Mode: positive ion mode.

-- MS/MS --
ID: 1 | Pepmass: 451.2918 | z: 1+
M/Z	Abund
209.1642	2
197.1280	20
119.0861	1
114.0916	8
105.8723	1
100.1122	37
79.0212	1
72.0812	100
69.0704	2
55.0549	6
Low-mass fragments fit 114.0916 C6H12NO+, 100.1122 C6H14N+, 72.0812 C4H10N+, 55.0549 C4H7+. tR 2.8 min.

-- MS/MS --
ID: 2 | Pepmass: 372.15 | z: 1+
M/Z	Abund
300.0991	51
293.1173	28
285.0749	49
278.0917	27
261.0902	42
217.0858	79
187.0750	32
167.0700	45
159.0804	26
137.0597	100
Probably not a sample metabolite as such: calcium adduct ion, CaC14H28N4O3S+. Confidence 0.61. tR 3.0 min.

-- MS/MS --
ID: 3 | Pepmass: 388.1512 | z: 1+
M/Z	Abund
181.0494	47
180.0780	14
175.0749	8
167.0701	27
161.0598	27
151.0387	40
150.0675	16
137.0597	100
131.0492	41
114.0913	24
Low-mass fragments fit 114.0913 C6H12NO+. tR 3.0 min.

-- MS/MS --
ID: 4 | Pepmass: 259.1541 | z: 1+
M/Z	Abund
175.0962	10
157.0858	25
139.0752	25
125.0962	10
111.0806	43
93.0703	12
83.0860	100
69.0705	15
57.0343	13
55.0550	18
Low-mass fragments fit 125.0962 C8H13O+, 111.0806 C7H11O+, 93.0703 C7H9+, 83.0860 C6H11+, 69.0705 C5H9+, 57.0343 C3H5O+, 55.0550 C4H7+. tR 3.0 min.

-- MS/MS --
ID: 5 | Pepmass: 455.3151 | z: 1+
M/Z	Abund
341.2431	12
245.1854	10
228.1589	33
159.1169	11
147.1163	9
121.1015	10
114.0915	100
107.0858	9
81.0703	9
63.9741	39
Low-mass fragments fit 114.0915 C6H12NO+, 107.0858 C8H11+, 81.0703 C6H9+. tR 3.0 min.

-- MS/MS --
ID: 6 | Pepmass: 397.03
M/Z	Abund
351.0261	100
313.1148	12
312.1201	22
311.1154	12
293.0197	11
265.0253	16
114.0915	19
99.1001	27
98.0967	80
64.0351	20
Low-mass fragments fit 114.0915 C6H12NO+, 98.0967 C6H12N+. tR 3.2 min.

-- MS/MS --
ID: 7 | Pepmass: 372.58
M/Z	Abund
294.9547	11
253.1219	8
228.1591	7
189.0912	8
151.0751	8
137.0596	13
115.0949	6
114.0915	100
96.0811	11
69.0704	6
Low-mass fragments fit 114.0915 C6H12NO+, 96.0811 C6H10N+, 69.0704 C5H9+. tR 3.2 min.

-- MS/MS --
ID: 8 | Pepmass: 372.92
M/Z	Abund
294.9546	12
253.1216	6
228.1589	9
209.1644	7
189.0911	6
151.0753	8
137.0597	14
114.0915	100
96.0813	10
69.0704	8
Low-mass fragments fit 114.0915 C6H12NO+, 96.0813 C6H10N+, 69.0704 C5H9+. tR 3.2 min.

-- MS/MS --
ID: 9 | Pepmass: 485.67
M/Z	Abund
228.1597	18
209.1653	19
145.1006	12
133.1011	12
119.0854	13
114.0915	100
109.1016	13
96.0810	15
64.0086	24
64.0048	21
Low-mass fragments fit 119.0854 C9H11+, 114.0915 C6H12NO+, 109.1016 C8H13+, 96.0810 C6H10N+. tR 3.3 min.

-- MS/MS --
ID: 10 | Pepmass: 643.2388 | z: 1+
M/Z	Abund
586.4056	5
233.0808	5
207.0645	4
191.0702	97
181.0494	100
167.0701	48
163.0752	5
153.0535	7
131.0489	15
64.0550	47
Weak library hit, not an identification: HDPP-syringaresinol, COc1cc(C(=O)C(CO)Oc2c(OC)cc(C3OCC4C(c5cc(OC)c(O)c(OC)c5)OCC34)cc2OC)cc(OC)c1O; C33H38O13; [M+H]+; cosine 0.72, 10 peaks. tR 3.3 min.

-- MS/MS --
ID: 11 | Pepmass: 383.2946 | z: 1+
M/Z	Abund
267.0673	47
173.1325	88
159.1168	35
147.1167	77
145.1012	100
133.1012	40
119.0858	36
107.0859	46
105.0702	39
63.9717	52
Low-mass fragments fit 119.0858 C9H11+, 107.0859 C8H11+, 105.0702 C8H9+. tR 3.3 min.

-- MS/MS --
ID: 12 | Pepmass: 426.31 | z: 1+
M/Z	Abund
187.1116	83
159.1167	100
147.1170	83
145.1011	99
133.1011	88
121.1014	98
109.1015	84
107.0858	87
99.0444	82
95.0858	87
Low-mass fragments fit 109.1015 C8H13+, 107.0858 C8H11+, 99.0444 C5H7O2+, 95.0858 C7H11+. tR 3.4 min.

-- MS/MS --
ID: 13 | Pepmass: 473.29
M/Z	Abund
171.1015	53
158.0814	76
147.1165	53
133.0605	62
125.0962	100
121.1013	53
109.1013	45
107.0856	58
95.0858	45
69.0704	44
Low-mass fragments fit 158.0814 C7H12NO3+, 125.0962 C8H13O+, 109.1013 C8H13+, 107.0856 C8H11+, 95.0858 C7H11+, 69.0704 C5H9+. tR 3.4 min.

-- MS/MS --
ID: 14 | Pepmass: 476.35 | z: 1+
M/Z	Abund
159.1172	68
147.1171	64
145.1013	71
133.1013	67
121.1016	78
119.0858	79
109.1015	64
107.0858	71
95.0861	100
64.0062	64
Low-mass fragments fit 119.0858 C9H11+, 109.1015 C8H13+, 107.0858 C8H11+, 95.0861 C7H11+. tR 3.6 min.

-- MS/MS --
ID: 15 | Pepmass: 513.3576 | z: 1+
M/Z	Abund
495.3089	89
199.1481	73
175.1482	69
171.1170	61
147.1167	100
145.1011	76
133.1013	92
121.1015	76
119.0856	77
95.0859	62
Low-mass fragments fit 171.1170 C13H15+, 119.0856 C9H11+, 95.0859 C7H11+. tR 3.7 min.

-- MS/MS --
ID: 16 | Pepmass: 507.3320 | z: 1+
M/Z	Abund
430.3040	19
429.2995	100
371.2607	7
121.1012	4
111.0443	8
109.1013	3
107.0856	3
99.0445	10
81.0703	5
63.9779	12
Low-mass fragments fit 111.0443 C6H7O2+, 99.0445 C5H7O2+. tR 3.9 min.

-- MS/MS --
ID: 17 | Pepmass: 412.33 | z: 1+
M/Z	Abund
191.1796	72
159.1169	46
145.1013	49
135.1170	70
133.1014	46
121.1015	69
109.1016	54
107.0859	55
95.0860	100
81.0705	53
Low-mass fragments fit 109.1016 C8H13+, 107.0859 C8H11+, 95.0860 C7H11+, 81.0705 C6H9+. tR 4.1 min.

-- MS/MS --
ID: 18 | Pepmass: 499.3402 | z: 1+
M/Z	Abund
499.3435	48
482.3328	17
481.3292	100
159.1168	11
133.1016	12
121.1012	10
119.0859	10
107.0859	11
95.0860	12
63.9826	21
Low-mass fragments fit 119.0859 C9H11+, 107.0859 C8H11+, 95.0860 C7H11+. tR 4.2 min.

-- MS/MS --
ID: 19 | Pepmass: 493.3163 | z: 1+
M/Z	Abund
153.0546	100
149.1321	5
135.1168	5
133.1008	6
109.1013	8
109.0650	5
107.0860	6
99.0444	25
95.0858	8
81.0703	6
Low-mass fragments fit 109.1013 C8H13+, 109.0650 C7H9O+, 107.0860 C8H11+, 99.0444 C5H7O2+, 95.0858 C7H11+, 81.0703 C6H9+. tR 4.2 min.

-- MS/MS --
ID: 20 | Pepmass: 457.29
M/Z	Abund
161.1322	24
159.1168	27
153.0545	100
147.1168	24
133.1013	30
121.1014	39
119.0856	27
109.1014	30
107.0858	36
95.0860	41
Low-mass fragments fit 119.0856 C9H11+, 109.1014 C8H13+, 107.0858 C8H11+, 95.0860 C7H11+. tR 4.2 min.

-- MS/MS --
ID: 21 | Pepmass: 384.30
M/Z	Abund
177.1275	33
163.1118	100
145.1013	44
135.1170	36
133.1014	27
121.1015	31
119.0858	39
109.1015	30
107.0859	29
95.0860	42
Low-mass fragments fit 119.0858 C9H11+, 109.1015 C8H13+, 107.0859 C8H11+, 95.0860 C7H11+. tR 4.3 min.

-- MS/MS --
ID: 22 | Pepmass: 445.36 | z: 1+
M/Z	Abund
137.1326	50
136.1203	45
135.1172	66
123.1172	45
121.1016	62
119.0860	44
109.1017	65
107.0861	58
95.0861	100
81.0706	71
Low-mass fragments fit 137.1326 C10H17+, 119.0860 C9H11+, 109.1017 C8H13+, 107.0861 C8H11+, 95.0861 C7H11+, 81.0706 C6H9+. tR 4.3 min.

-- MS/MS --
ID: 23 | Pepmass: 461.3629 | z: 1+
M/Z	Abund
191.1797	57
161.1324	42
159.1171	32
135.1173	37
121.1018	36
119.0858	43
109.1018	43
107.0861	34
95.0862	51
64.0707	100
Low-mass fragments fit 119.0858 C9H11+, 109.1018 C8H13+, 107.0861 C8H11+, 95.0862 C7H11+. tR 4.4 min.

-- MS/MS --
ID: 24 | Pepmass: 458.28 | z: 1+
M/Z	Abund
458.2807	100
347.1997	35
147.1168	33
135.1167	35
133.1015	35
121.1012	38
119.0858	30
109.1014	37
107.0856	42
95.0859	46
Low-mass fragments fit 119.0858 C9H11+, 109.1014 C8H13+, 107.0856 C8H11+, 95.0859 C7H11+. tR 4.5 min.

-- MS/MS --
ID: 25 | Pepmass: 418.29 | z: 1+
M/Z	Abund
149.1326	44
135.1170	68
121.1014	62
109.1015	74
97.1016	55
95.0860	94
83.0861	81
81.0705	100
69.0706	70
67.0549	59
Low-mass fragments fit 109.1015 C8H13+, 97.1016 C7H13+, 95.0860 C7H11+, 83.0861 C6H11+, 81.0705 C6H9+, 69.0706 C5H9+, 67.0549 C5H7+. tR 4.5 min.

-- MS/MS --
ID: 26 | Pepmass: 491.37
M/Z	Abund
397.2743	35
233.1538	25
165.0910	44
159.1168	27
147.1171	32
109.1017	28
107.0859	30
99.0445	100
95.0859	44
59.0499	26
Low-mass fragments fit 109.1017 C8H13+, 107.0859 C8H11+, 99.0445 C5H7O2+, 95.0859 C7H11+, 59.0499 C3H7O+. tR 4.5 min.

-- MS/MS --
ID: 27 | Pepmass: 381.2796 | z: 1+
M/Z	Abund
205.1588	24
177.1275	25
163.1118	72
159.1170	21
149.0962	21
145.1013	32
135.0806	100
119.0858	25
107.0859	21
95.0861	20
Low-mass fragments fit 163.1118 C11H15O+, 149.0962 C10H13O+, 135.0806 C9H11O+, 119.0858 C9H11+, 107.0859 C8H11+, 95.0861 C7H11+. tR 4.6 min.

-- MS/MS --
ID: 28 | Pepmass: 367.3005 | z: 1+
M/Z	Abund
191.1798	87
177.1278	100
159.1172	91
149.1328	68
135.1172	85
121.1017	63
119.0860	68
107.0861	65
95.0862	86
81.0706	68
Low-mass fragments fit 119.0860 C9H11+, 107.0861 C8H11+, 95.0862 C7H11+, 81.0706 C6H9+. tR 4.6 min.

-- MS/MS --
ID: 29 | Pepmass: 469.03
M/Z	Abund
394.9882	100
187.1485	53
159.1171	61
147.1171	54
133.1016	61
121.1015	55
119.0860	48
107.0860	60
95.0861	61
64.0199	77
Low-mass fragments fit 119.0860 C9H11+, 107.0860 C8H11+, 95.0861 C7H11+. tR 4.7 min.

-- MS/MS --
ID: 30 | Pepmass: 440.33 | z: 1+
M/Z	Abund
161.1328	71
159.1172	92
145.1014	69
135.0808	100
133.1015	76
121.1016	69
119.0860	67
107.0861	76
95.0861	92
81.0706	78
Low-mass fragments fit 135.0808 C9H11O+, 119.0860 C9H11+, 107.0861 C8H11+, 95.0861 C7H11+, 81.0706 C6H9+. tR 4.8 min.

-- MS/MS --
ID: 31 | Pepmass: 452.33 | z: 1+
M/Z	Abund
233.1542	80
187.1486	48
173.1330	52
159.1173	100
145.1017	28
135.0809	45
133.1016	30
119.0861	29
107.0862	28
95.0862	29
Low-mass fragments fit 135.0809 C9H11O+, 119.0861 C9H11+, 107.0862 C8H11+, 95.0862 C7H11+. tR 4.8 min.

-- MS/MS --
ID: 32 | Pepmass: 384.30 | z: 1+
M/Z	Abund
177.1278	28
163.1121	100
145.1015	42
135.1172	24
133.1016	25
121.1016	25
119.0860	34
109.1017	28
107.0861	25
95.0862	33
Low-mass fragments fit 163.1121 C11H15O+, 119.0860 C9H11+, 109.1017 C8H13+, 107.0861 C8H11+, 95.0862 C7H11+. tR 4.8 min.

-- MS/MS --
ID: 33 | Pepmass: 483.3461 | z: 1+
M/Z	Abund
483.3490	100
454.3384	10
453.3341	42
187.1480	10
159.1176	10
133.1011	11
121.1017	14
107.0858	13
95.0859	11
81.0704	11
Low-mass fragments fit 107.0858 C8H11+, 95.0859 C7H11+, 81.0704 C6H9+. tR 4.9 min.

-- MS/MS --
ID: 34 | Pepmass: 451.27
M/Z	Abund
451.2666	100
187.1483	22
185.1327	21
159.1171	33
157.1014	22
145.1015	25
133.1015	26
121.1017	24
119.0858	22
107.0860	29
Low-mass fragments fit 157.1014 C12H13+, 119.0858 C9H11+, 107.0860 C8H11+. tR 4.9 min.

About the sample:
Organism or sample type: Euphorbiaceae
Acquired on: Q-Exactive Plus
Preparation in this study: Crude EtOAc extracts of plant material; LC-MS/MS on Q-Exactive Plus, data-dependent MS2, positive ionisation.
Extract: ethyl acetate
Setting: New Caledonia
Material: plant crude extract
Method: Q-Exactive Plus, ddMS2, positive mode
Project: New Caledonian Euphorbiaceae part2
Accession: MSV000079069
